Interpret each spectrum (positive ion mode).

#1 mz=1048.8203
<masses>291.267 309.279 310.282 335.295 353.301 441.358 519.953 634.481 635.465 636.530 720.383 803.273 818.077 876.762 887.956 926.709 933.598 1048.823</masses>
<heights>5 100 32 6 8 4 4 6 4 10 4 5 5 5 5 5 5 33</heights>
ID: Ion formula probably C58H114NO14+. Observed at 20.1 min.
Possible structures for C58H110O14 [M+NH4]+ (probability): CCCCCCCCC=CCCCCCCCC(=O)OCCOCCOCCOCCOCCOCCOCCOCCOCCOCCOCCOC(=O)CCCCCCCC=CCCCCCCCC (in silico), p=0.20; not listed, p=0.80
Fragment ions: 291.267 = C20H35O+; 309.279 = C20H37O2+; 335.295 = C22H39O2+; 441.358 = C26H49O5+; 636.530 = C39H72O6+•; 926.709 = C49H100NO14+; 1048.823 = precursor

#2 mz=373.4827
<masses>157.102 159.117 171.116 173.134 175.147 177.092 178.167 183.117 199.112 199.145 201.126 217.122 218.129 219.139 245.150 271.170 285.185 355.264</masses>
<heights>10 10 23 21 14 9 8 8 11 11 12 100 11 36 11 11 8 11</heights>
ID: By mass alone: 173.134 C13H17+, 159.117 C12H15+. Observed at 16.1 min.

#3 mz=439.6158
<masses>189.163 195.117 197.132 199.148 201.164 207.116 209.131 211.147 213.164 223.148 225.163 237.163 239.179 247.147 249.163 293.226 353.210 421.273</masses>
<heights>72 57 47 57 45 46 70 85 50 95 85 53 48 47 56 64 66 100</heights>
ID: No annotation. Observed at 13.2 min.

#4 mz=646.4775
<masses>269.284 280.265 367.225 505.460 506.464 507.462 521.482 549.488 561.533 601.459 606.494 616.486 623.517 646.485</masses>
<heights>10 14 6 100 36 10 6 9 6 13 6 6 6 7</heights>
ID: Probably PE O-30:2, C35H68NO7P, as [M+H]+. Observed at 19.8 min.
Fragment ions: 269.284 = C18H37O+; 280.265 = C18H34NO+; 367.225 = C17H36O6P+; 505.460 = C33H61O3+; 549.488 = C35H65O4+ loss of H4NO3P; 601.459 = C34H66O6P+ loss of CH3NO; 646.485 = precursor

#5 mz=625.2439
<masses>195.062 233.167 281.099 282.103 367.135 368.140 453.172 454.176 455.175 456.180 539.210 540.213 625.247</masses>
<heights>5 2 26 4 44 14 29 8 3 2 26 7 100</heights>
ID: [M+Na]+ of C28H42O14; best candidate, uncertain: CC1CC(=O)OC(C)CC(=O)OC(C)CC(=O)OC(C)CC(=O)OC(C)CC(=O)OC(C)CC(=O)OC(C)CC(=O)O1. Likely class: Carboxylic acids and derivatives. This scan alone may not settle the call. Observed at 10.9 min.
Possible structures for C28H42O14 [M+Na]+ (probability): CC1CC(=O)OC(C)CC(=O)OC(C)CC(=O)OC(C)CC(=O)OC(C)CC(=O)OC(C)CC(=O)OC(C)CC(=O)O1, p=0.52; CCC1OC(=O)C(CC)OC(=O)C(CC)OC(=O)C(CC)OC(=O)C(CC)OC(=O)C(CC)OC(=O)C(CC)OC1=O, p=0.05; not listed, p=0.43
Fragment ions: 195.062 = C8H12NaO4+; 281.099 = C12H18NaO6+; 367.135 = C16H24NaO8+; 625.247 = precursor

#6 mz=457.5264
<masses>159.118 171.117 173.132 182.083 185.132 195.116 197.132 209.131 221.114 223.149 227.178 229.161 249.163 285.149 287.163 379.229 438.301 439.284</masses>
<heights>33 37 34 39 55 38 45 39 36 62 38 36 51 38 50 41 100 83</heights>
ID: By mass alone: 173.132 C13H17+, 171.117 C13H15+, 159.118 C12H15+. Observed at 10.7 min.

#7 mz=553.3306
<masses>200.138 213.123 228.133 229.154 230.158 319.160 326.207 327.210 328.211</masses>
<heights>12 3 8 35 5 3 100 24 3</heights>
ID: [M+H]+ of C26H44N6O7; a weak lead is CCC(C)C(NC(=O)C(N)CC(N)=O)C(=O)N1CCCC1C(=O)N1CCCC1C(=O)NC(CC(C)C)C(=O)O or something close to it. Likely class: Polypeptides. Observed at 4.7 min.
Possible structures for C26H44N6O7 [M+H]+ (probability): CCC(C)C(NC(=O)C(N)CC(N)=O)C(=O)N1CCCC1C(=O)N1CCCC1C(=O)NC(CC(C)C)C(=O)O, p=0.30; CCC(C)C(NC(=O)C1CCCN1C(=O)C1CCCN1C(=O)C(NC(=O)C(N)CC(N)=O)C(C)CC)C(=O)O (in silico), p=0.10; not listed, p=0.60
Fragment ions: 200.138 = C9H18N3O2+; 228.133 = C10H18N3O3+; 229.154 = C11H21N2O3+; 326.207 = C16H28N3O4+

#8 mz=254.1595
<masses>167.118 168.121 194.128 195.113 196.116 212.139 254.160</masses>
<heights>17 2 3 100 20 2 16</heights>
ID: [M+H]+ of C11H19N5O2; a weak lead is Verpacamide A, NC(N)=NCCCC1NC(=O)C2CCCN2C1=O or something close to it. This scan alone may not settle the call. Observed at 0.8 min.
Possible structures for C11H19N5O2 [M+H]+ (probability): Verpacamide A, NC(N)=NCCCC1NC(=O)C2CCCN2C1=O, p=0.53; not listed, p=0.47
Fragment ions: 167.118 = C9H15N2O+ loss of C2H5N3O; 195.113 = C10H15N2O2+ loss of CH5N3; 254.160 = precursor

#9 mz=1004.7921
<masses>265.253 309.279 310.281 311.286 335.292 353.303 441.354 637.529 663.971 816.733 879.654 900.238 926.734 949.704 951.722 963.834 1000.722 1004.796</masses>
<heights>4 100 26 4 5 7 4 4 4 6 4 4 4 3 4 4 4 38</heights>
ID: Ion formula probably C56H110NO13+. Observed at 20.3 min.
Possible structures for C56H106O13 [M+NH4]+ (probability): CCCCCCCCC=CCCCCCCCC(=O)OCCOCCOCCOCCOCCOCCOCCOCCOCCOCCOC(=O)CCCCCCCC=CCCCCCCCC (in silico), p=0.14; not listed, p=0.86
Fragment ions: 309.279 = C20H37O2+; 335.292 = C22H39O2+; 353.303 = C22H41O3+; 816.733 = C48H98NO8+; 1004.796 = precursor

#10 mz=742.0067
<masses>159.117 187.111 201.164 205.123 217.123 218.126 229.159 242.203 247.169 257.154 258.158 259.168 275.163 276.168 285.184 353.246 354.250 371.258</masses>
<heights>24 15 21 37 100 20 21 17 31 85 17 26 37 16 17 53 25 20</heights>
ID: By mass alone: 159.117 C12H15+. Observed at 15.6 min.

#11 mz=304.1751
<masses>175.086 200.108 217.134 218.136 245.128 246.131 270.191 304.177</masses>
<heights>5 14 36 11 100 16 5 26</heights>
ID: Likely N=C(N)NCCCC1NC(=O)C(Cc2ccccc2)NC1=O or a close isomer (C15H21N5O2, [M+H]+). Observed at 1.8 min.
Possible structures for C15H21N5O2 [M+H]+ (probability): N=C(N)NCCCC1NC(=O)C(Cc2ccccc2)NC1=O, p=0.77; not listed, p=0.23
Fragment ions: 175.086 = C10H11N2O+; 200.108 = C13H14NO+; 217.134 = C13H17N2O+ loss of C2H5N3O; 245.128 = C14H17N2O2+ loss of CH5N3; 304.177 = precursor

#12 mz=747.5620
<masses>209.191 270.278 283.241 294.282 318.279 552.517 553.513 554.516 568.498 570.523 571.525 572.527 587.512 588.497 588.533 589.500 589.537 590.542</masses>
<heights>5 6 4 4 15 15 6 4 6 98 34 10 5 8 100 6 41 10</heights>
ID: Ranked ion formulas (unconfirmed): C40H80N2O8P+ 0.18. Observed at 16.8 min.

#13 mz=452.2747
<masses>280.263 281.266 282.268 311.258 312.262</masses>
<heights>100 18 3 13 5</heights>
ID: C21H43NO7P+; most likely C21H42NO7P as [M+H]+. No structure assigned. Likely class: Glycerophospholipids. Observed at 11.8 min.
Fragment ions: 280.263 = C18H34NO+; 311.258 = C19H35O3+

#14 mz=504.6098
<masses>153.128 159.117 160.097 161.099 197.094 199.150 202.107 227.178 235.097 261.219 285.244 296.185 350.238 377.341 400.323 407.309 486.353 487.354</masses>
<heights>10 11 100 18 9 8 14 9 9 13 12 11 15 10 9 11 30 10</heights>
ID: By mass alone: 159.117 C12H15+, 153.128 C10H17O+. Observed at 11.4 min.

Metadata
Organism or sample type: Sorangium cellulosum
MS platform: maXis 4G
Method: auto-MS2
Extract: culture extract
Medium: P medium
Strain: So ceGT47
Project: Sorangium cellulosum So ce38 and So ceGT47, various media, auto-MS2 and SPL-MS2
